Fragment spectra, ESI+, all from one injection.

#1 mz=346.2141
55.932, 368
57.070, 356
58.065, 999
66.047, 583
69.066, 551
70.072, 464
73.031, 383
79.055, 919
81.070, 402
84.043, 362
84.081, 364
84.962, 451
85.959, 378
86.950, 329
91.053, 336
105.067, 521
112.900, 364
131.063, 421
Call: Fragments with one fitting formula: 84.081 C5H10N+, 81.070 C6H9+, 79.055 C6H7+, 58.065 C3H8N+, 57.070 C4H9+. Commonly read as 84.081 (lysine or pipecolate immonium), though other structures fit. Formula: undetermined. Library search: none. Observed at 0.9 min.

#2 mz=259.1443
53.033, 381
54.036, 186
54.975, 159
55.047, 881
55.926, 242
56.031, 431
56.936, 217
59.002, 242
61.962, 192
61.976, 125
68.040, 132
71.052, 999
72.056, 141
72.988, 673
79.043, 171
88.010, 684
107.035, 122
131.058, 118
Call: Formula: undetermined. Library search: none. Observed at 1.2 min.

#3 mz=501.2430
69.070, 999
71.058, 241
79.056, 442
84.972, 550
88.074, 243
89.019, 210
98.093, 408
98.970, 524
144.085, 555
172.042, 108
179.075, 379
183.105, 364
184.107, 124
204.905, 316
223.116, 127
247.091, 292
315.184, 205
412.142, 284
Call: Fragments with one fitting formula: 88.074 C4H10NO+, 69.070 C5H9+. Formula: undetermined. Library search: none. Observed at 2.2 min.

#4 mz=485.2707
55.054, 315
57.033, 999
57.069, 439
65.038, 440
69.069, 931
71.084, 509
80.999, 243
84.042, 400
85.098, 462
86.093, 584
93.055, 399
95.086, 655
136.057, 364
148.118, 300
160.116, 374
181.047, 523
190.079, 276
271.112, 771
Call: Fragments with one fitting formula: 95.086 C7H11+, 71.084 C5H11+, 69.069 C5H9+, 57.069 C4H9+, 57.033 C3H5O+, 55.054 C4H7+. Formula: undetermined. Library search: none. Observed at 2.2 min.

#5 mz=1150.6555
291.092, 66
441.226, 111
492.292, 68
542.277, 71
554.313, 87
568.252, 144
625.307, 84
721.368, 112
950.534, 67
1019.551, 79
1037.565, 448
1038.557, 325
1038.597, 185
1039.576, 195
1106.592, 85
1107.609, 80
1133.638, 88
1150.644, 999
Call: Precursor loses NH3 to 1133.638. Formula: undetermined. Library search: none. Observed at 2.3 min.

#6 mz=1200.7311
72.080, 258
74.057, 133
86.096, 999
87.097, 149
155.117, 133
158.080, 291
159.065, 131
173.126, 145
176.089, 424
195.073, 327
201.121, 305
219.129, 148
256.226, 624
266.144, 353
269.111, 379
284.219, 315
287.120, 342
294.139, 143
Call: Fragments with one fitting formula: 86.096 C5H12N+, 72.080 C4H10N+. Commonly read as 86.096 (leucine or isoleucine immonium), though other structures fit. Formula: undetermined. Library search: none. Observed at 2.6 min.

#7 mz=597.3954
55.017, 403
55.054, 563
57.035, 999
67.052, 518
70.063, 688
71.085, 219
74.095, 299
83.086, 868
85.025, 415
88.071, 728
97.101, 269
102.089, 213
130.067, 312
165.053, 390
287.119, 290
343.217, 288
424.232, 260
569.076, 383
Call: Fragments with one fitting formula: 97.101 C7H13+, 83.086 C6H11+, 71.085 C5H11+, 55.054 C4H7+, 55.017 C3H3O+. Formula: undetermined. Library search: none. Observed at 2.9 min.

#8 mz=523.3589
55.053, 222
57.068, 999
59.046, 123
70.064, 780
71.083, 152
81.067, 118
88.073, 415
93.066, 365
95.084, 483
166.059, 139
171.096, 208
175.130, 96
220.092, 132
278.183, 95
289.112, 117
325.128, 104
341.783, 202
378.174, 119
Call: Fragments with one fitting formula: 70.064 C4H8N+, 55.053 C4H7+. Commonly read as 70.064 (proline immonium), though other structures fit. Formula: undetermined. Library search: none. Observed at 2.9 min.

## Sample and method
Organism or sample type: Antarctic bacteria
MS platform: Agilent QTOF
Medium: CGA
Title: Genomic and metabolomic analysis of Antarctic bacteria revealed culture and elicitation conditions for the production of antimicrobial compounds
Keywords: Metabolome, Antarctic, Bacteria
